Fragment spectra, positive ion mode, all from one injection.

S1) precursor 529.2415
strong (>30%): 529.2420 [precursor]
medium (5-30%): 325.1518 [C17H22N2NaO3+] 497.2160 [C27H30N4NaO4+ loss of CH4O]
weak (<5%): 137.0813 184.0725 [C10H11NNaO+] 186.0513 188.0686 243.1178 342.1790 356.1966 470.1122 498.2249 [C27H31N4NaO4+•] 499.2318 [C27H32N4NaO4+ loss of CH2O] 500.2328
ID: Ion C28H34N4NaO5+, likely [M+Na]+ of C28H34N4O5; structure open. Class: Carboxylic acids and derivatives. This scan alone may not settle the call. Estimated probability 0.91. RT 8.2 min.

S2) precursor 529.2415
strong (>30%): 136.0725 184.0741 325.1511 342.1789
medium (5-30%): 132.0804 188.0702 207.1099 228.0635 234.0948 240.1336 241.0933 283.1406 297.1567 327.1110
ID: Low-mass fragments fit 132.0804 C9H10N+. RT 8.2 min.

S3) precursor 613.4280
strong (>30%): 70.0649 [C4H8N+] 86.0958 [C5H12N+] 115.0865 [C5H11N2O+] 170.1900 [C11H24N+] 216.1333 [C9H18N3O3+] 257.2221 [C14H29N2O2+]
medium (5-30%): 74.0593 [C3H8NO+] 171.1124 [C8H15N2O2+] 198.1227 [C9H16N3O2+] 215.1388 [C10H19N2O3+] 283.2731 [C17H35N2O+] 285.1553 [C12H21N4O4+] 285.2158 [C15H29N2O3+] 303.1666 [C12H23N4O5+]
ID: Tentative composition C30H57N6O7+. Estimated probability 0.68. RT 8.2 min.

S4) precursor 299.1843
strong (>30%): 95.0485 [C6H7O+] 137.0586 [C8H9O2+ loss of C8H18O3] 155.0692 [C8H11O3+ loss of C8H16O2]
medium (5-30%): 43.0533 [C3H7+] 57.0689 [C4H9+] 81.0323 [C5H5O+] 85.1010 [C6H13+] 95.0106 107.0475 109.0652 [C7H9O+ loss of C9H18O4] 109.1002 [C8H13+ loss of C8H14O5] 123.0442 [C7H7O2+ loss of C9H20O3] 151.0734 263.1644 [C16H23O3+ loss of 2 H2O]
ID: [M+H]+ of C16H26O5; a weak lead is CCCCCCC(O)C1CC(O)C2=C(O1)C(O)CCC2=O or something close to it. Estimated probability 0.56. RT 8.2 min.
Ranked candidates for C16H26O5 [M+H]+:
  CCCCCCC(O)C1CC(O)C2=C(O1)C(O)CCC2=O 0.34
  other 0.66

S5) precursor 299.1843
strong (>30%): 43.0532 [C3H7+] 95.0486 [C6H7O+]
medium (5-30%): 41.0379 [C3H5+] 55.0163 55.0538 [C4H7+] 57.0698 [C4H9+] 74.0589 79.0532 [C6H7+] 81.0695 [C6H9+] 91.0523 109.0634 117.0691 [C9H9+ loss of C7H18O5] 123.0430 [C7H7O2+ loss of C9H20O3] 155.0861
ID: Tentative composition C16H27O5+. Estimated probability 0.80. RT 8.2 min.
Ranked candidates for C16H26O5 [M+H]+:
  Dothideopyrone F, CCCCCCCCC(O)c1cc(OC)c(CO)c(=O)o1 0.14
  COC1C(=O)CCC2(CO2)C1(O)C1(C)OC1CCC(C)C 0.03
  other 0.83

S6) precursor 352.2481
strong (>30%): 103.0751 [C5H11O2+] 115.0754 [C6H11O2+] 149.1330 [C11H17+] 161.1321 [C12H17+ loss of C8H17NO4] 184.0967 [C9H14NO3+ loss of C11H20O] 216.1232 [C10H18NO4+ loss of C10H16] 231.1743 [C16H23O+ loss of C4H11NO3] 250.1800 [C15H24NO2+ loss of C5H10O2] 263.2008 [C17H27O2+ loss of C3H7NO2] 352.2489 [precursor]
medium (5-30%): 44.0496 [C2H6N+] 73.0644 [C4H9O+] 213.1648 249.1864
ID: [M+H]+ of C20H33NO4; a weak lead is CCCC=CC=CC=C(C)C1OCC(C)C(OC)C1OC(=O)C(C)N or something close to it. Class: Carboxylic acids and derivatives. Estimated probability 0.50. RT 8.2 min.
Ranked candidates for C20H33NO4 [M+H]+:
  CCCC=CC=CC=C(C)C1OCC(C)C(OC)C1OC(=O)C(C)N 0.18
  CCCC=CC=CC=C(C)C1OCC(C)C(OC)C1OC(=O)CNC (in silico) 0.12
  other 0.70

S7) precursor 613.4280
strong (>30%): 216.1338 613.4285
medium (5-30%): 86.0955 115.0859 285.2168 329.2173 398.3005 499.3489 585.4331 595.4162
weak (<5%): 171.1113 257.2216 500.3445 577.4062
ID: Tentative formulas, best first: C30H57N6O7+ (97% of fragment height). Mass differences fit H2O to 595.4162, CO to 585.4331, 2 H2O to 577.4062. Low-mass fragments fit 115.0859 C5H11N2O+, 86.0955 C5H12N+. RT 8.2 min.

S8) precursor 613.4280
strong (>30%): 86.0957 [C5H12N+] 115.0861 [C5H11N2O+] 170.1900 [C11H24N+] 257.2229 [C14H29N2O2+]
medium (5-30%): 70.0646 [C4H8N+] 74.0599 [C3H8NO+] 166.0963 [C8H12N3O+] 171.1116 [C8H15N2O2+] 198.1239 [C9H16N3O2+] 215.1387 [C10H19N2O3+] 216.1330 [C9H18N3O3+] 285.1553 [C12H21N4O4+] 285.2167 [C15H29N2O3+] 303.1650 [C12H23N4O5+]
ID: Tentative composition C30H57N6O7+. Estimated probability 0.68. RT 8.2 min.

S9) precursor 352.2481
strong (>30%): 103.0743 [C5H11O2+] 115.0742 [C6H11O2+] 149.1313 [C11H17+] 161.1316 [C12H17+ loss of C8H17NO4] 216.1224 [C10H18NO4+ loss of C10H16] 231.1740 [C16H23O+ loss of C4H11NO3] 250.1788 [C15H24NO2+ loss of C5H10O2] 263.1998 [C17H27O2+ loss of C3H7NO2] 352.2474 [precursor]
medium (5-30%): 73.0639 [C4H9O+] 107.0847 [C8H11+] 173.1311 [C13H17+ loss of C7H17NO4] 213.1630 320.2234
ID: [M+H]+ of C20H33NO4; a weak lead is CCCC=CC=CC=C(C)C1OCC(C)C(OC)C1OC(=O)C(C)N or something close to it. Class: Carboxylic acids and derivatives. Estimated probability 0.50. RT 8.2 min.
Ranked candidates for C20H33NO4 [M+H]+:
  CCCC=CC=CC=C(C)C1OCC(C)C(OC)C1OC(=O)C(C)N 0.18
  CCCC=CC=CC=C(C)C1OCC(C)C(OC)C1OC(=O)CNC (in silico) 0.12
  other 0.70

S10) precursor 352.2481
strong (>30%): 103.0751 [C5H11O2+] 115.0746 [C6H11O2+] 149.1320 [C11H17+] 161.1327 [C12H17+ loss of C8H17NO4] 231.1737 [C16H23O+ loss of C4H11NO3] 250.1801 [C15H24NO2+ loss of C5H10O2] 263.2008 [C17H27O2+ loss of C3H7NO2] 352.2484 [precursor]
medium (5-30%): 44.0491 [C2H6N+] 90.0549 [C3H8NO2+] 93.0696 [C7H9+] 135.1158 [C10H15+] 173.1328 [C13H17+ loss of C7H17NO4] 184.0961 [C9H14NO3+ loss of C11H20O]
ID: Tentative composition C20H34NO4+. Class: Carboxylic acids and derivatives. Estimated probability 0.87. RT 8.2 min.

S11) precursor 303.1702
strong (>30%): 134.0963 [C9H12N+ loss of C8H11NO3]
medium (5-30%): 72.0804 [C4H10N+] 114.0909 [C6H12NO+ loss of C11H11NO2]
weak (<5%): 91.0546 134.1558 157.0513 174.1282
ID: Tentative composition C17H23N2O3+. Estimated probability 0.83. RT 8.2 min.

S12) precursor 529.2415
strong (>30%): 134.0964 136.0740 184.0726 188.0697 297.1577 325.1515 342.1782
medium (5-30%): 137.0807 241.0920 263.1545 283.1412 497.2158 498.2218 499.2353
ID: Mass differences fit CH4O to 497.2158. Low-mass fragments fit 134.0964 C9H12N+. RT 8.3 min.

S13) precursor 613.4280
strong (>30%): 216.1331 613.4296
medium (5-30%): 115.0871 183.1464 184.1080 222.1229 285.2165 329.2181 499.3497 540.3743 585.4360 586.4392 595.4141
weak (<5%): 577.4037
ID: Tentative formulas, best first: C30H57N6O7+ (85% of fragment height). Low-mass fragments fit 115.0871 C5H11N2O+. RT 8.3 min.

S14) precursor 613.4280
strong (>30%): 86.0967 [C5H12N+] 115.0863 [C5H11N2O+] 170.1899 [C11H24N+] 216.1341 [C9H18N3O3+] 257.2231 [C14H29N2O2+]
medium (5-30%): 70.0649 [C4H8N+] 116.0702 [C5H10NO2+] 171.1131 [C8H15N2O2+] 183.1501 239.2088 283.2747 [C17H35N2O+] 303.1679 358.2680 [C18H36N3O4+] 419.3003
ID: Tentative composition C30H57N6O7+. Estimated probability 0.68. RT 8.3 min.

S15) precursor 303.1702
strong (>30%): 134.0967 [C9H12N+ loss of C8H11NO3]
medium (5-30%): 72.0810 [C4H10N+] 114.0909 [C6H12NO+ loss of C11H11NO2]
weak (<5%): 91.0542 [C7H7+] 134.1557 267.1324
ID: Tentative composition C17H23N2O3+. Estimated probability 0.83. RT 8.3 min.

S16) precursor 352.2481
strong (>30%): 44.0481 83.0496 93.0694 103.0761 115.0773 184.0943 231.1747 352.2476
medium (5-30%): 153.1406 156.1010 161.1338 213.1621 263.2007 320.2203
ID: Ion C20H34NO4+, likely [M+H]+ of C20H33NO4; structure open. RT 8.3 min.

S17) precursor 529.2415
strong (>30%): 529.2417 [precursor]
medium (5-30%): 325.1507 497.2159 [C27H30N4NaO4+ loss of CH4O]
weak (<5%): 181.0932 182.0792 215.1376 [C10H19N2O3+] 240.1380 [C16H18NO+] 291.1506 297.1585 [C18H21N2O2+] 305.0933 [C21H14NaO+] 342.1785 356.1969 498.2238 [C27H31N4NaO4+•] 499.2348
ID: Ion C28H34N4NaO5+, likely [M+Na]+ of C28H34N4O5; structure open. Class: Carboxylic acids and derivatives. This scan alone may not settle the call. Estimated probability 0.91. RT 8.3 min.

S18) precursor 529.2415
strong (>30%): 325.1517 [C17H22N2NaO3+]
medium (5-30%): 136.0721 152.0558 [C4H10NO5+] 184.0728 [C10H11NNaO+] 185.0786 188.0701 [C11H10NO2+] 240.1355 [C14H19NNaO+] 241.0929 244.1319 [C15H18NO2+] 266.1124 [C12H16N3O4+] 283.1412 [C15H20N2NaO2+] 297.1554 342.1806 497.2171 [C27H30N4NaO4+ loss of CH4O]
ID: Ion C28H34N4NaO5+, likely [M+Na]+ of C28H34N4O5; structure open. Class: Carboxylic acids and derivatives. This scan alone may not settle the call. Estimated probability 0.91. RT 8.3 min.

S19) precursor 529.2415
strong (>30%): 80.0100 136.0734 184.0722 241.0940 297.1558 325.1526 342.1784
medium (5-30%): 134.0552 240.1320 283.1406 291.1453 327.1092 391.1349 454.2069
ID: No confident match or formula. RT 8.4 min.

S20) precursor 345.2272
strong (>30%): 41.0379 [C3H5+] 55.0539 [C4H7+] 69.0335 [C4H5O+]
medium (5-30%): 43.0169 [C2H3O+] 43.0531 58.0726 59.0488 [C3H7O+] 59.0625 68.9977 [C3HO2+] 83.0477 87.0438 [C4H7O2+] 91.0528 93.0335 [C6H5O+] 199.1704
ID: Tentative composition C18H33O6+. This scan alone may not settle the call. Estimated probability 0.87. RT 8.4 min.

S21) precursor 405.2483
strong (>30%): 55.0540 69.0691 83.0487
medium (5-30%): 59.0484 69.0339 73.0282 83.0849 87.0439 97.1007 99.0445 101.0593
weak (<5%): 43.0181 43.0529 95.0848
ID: Tentative formulas, best first: C20H37O8+ (91% of fragment height); C21H33N4O4+ (94% of fragment height). If right, neutral C20H36O8, [M+H]+. If C20H37O8+: main product ions: 101.0593 C5H9O2+, 99.0445 C5H7O2+, 97.1007 C7H13+, 95.0848 C7H11+, 87.0439 C4H7O2+, 83.0849 C6H11+, 83.0487 C5H7O+, 73.0282 C3H5O2+, 69.0691 C5H9+, 69.0339 C4H5O+, 59.0484 C3H7O+, 55.0540 C4H7+, 43.0181 C2H3O+. RT 8.4 min.

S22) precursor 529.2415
strong (>30%): 529.2426 [precursor]
medium (5-30%): 134.0954 [C9H12N+] 297.1569 [C16H22N2NaO2+] 497.2143 [C27H30N4NaO4+ loss of CH4O]
weak (<5%): 217.1486 241.0915 352.1572 356.1935 [C18H27N3NaO3+ loss of C10H7NO2] 364.1244 [C18H19N3NaO4+ loss of C10H15NO] 497.7121 497.9013 514.2094 526.0724 527.4661
ID: Ion C28H34N4NaO5+, likely [M+Na]+ of C28H34N4O5; structure open. Class: Carboxylic acids and derivatives. This scan alone may not settle the call. Estimated probability 0.86. RT 8.4 min.

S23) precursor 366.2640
strong (>30%): 115.0750 [C6H11O2+] 149.1318 [C11H17+] 231.1737 [C16H23O+ loss of C5H13NO3] 263.2003 [C17H27O2+ loss of C4H9NO2] 366.2642 [precursor]
medium (5-30%): 83.0484 [C5H7O+] 85.0636 [C5H9O+] 93.0704 [C7H9+] 103.0753 [C5H11O2+] 104.0696 [C4H10NO2+] 161.1330 [C12H17+] 173.1321 [C13H17+ loss of C8H19NO4] 213.1638 230.1372 [C11H20NO4+ loss of C10H16]
ID: [M+H]+ of C21H35NO4; a weak lead is CCCC=CC=CC=C(C)C1OCC(C)C(OC)C1OC(=O)CN(C)C or something close to it. Estimated probability 0.51. RT 8.4 min.
Ranked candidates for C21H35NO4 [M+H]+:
  CCCC=CC=CC=C(C)C1OCC(C)C(OC)C1OC(=O)CN(C)C 0.40
  other 0.60

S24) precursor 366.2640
strong (>30%): 58.0643 [C3H8N+] 83.0484 [C5H7O+] 93.0697 [C7H9+] 103.0743 [C5H11O2+] 107.0856 [C8H11+] 115.0750 [C6H11O2+] 149.1316 [C11H17+]
medium (5-30%): 45.0335 [C2H5O+] 57.0698 [C4H9+] 71.0489 [C4H7O+] 73.0647 [C4H9O+] 79.0544 [C6H7+] 171.1162 [C13H15+ loss of C8H21NO4] 173.1327 [C13H17+ loss of C8H19NO4]
ID: [M+H]+ of C21H35NO4; a weak lead is CCCC=CC=CC=C(C)C1OCC(C)C(OC)C1OC(=O)CN(C)C or something close to it. Estimated probability 0.51. RT 8.4 min.
Ranked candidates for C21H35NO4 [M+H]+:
  CCCC=CC=CC=C(C)C1OCC(C)C(OC)C1OC(=O)CN(C)C 0.40
  other 0.60

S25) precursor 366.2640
strong (>30%): 45.0327 [C2H5O+] 55.0538 [C4H7+] 58.0642 [C3H8N+] 79.0540 [C6H7+] 81.0699 [C6H9+] 83.0487 [C5H7O+] 91.0537 [C7H7+] 93.0693 [C7H9+] 105.0692 [C8H9+] 107.0851 [C8H11+]
medium (5-30%): 41.0380 [C3H5+] 67.0540 [C5H7+] 119.0848 [C9H11+] 121.0642 [C8H9O+]
ID: Ion C21H36NO4+, likely [M+H]+ of C21H35NO4; structure open. Estimated probability 0.77. RT 8.4 min.
Ranked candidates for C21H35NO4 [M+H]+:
  CCCC=CC=CC=C(C)C1OCC(C)C(OC)C1OC(=O)CN(C)C 0.11
  other 0.89

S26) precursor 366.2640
strong (>30%): 115.0752 [C6H11O2+] 263.2008 [C17H27O2+ loss of C4H9NO2] 366.2637 [precursor]
medium (5-30%): 83.0488 [C5H7O+] 93.0701 [C7H9+] 103.0749 [C5H11O2+] 104.0703 [C4H10NO2+] 107.0849 [C8H11+] 149.1324 [C11H17+] 173.1327 [C13H17+ loss of C8H19NO4] 231.1738 [C16H23O+ loss of C5H13NO3] 264.1952 [C16H26NO2+ loss of C5H10O2]
weak (<5%): 155.1067 [C9H15O2+] 230.1382 [C11H20NO4+ loss of C10H16]
ID: [M+H]+ of C21H35NO4; a weak lead is CCCC=CC=CC=C(C)C1OCC(C)C(OC)C1OC(=O)CN(C)C or something close to it. Estimated probability 0.51. RT 8.4 min.
Ranked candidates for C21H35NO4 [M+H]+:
  CCCC=CC=CC=C(C)C1OCC(C)C(OC)C1OC(=O)CN(C)C 0.40
  other 0.60

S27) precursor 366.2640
strong (>30%): 55.0543 [C4H7+] 57.0693 [C4H9+] 73.0639 [C4H9O+] 83.0488 [C5H7O+] 93.0694 [C7H9+] 103.0746 [C5H11O2+] 104.0699 [C4H10NO2+] 105.0693 [C8H9+] 107.0852 [C8H11+] 115.0752 [C6H11O2+] 149.1318 [C11H17+] 231.1752
medium (5-30%): 85.0637 [C5H9O+] 161.1310
ID: [M+H]+ of C21H35NO4; a weak lead is CCCC=CC=CC=C(C)C1OCC(C)C(OC)C1OC(=O)CN(C)C or something close to it. Estimated probability 0.51. RT 8.4 min.
Ranked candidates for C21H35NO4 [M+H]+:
  CCCC=CC=CC=C(C)C1OCC(C)C(OC)C1OC(=O)CN(C)C 0.40
  other 0.60

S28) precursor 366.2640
strong (>30%): 45.0330 [C2H5O+] 55.0539 [C4H7+] 79.0537 [C6H7+] 83.0486 [C5H7O+] 91.0540 [C7H7+] 93.0699 [C7H9+] 105.0690 [C8H9+] 107.0856 [C8H11+]
medium (5-30%): 43.0172 [C2H3O+] 43.0534 [C3H7+] 57.0700 [C4H9+] 58.0645 [C3H8N+] 71.0488 [C4H7O+] 131.0849 [C10H11+]
ID: Ion C21H36NO4+, likely [M+H]+ of C21H35NO4; structure open. Estimated probability 0.77. RT 8.4 min.
Ranked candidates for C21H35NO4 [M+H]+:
  CCCC=CC=CC=C(C)C1OCC(C)C(OC)C1OC(=O)CN(C)C 0.11
  other 0.89

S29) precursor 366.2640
strong (>30%): 103.0746 [C5H11O2+] 115.0747 [C6H11O2+] 149.1330 [C11H17+] 231.1736 [C16H23O+ loss of C5H13NO3] 263.2007 [C17H27O2+ loss of C4H9NO2] 366.2641 [precursor]
medium (5-30%): 83.0485 [C5H7O+] 104.0699 [C4H10NO2+] 161.1313 [C12H17+] 173.1320 [C13H17+ loss of C8H19NO4] 203.1779 [C15H23+ loss of C6H13NO4] 213.1614 230.1395 264.1954 [C16H26NO2+ loss of C5H10O2]
ID: [M+H]+ of C21H35NO4; a weak lead is CCCC=CC=CC=C(C)C1OCC(C)C(OC)C1OC(=O)CN(C)C or something close to it. Estimated probability 0.51. RT 8.5 min.
Ranked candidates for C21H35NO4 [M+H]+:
  CCCC=CC=CC=C(C)C1OCC(C)C(OC)C1OC(=O)CN(C)C 0.40
  other 0.60

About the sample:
Source: Aspergillus section Flavi
Instrument: Agilent Quadrupole Time-of-Flight LC/MS
Time: 7 days
Extract: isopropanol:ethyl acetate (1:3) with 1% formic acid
Medium: Czapek yeast agar (CYA)
Material: agar culture plugs
Dataset: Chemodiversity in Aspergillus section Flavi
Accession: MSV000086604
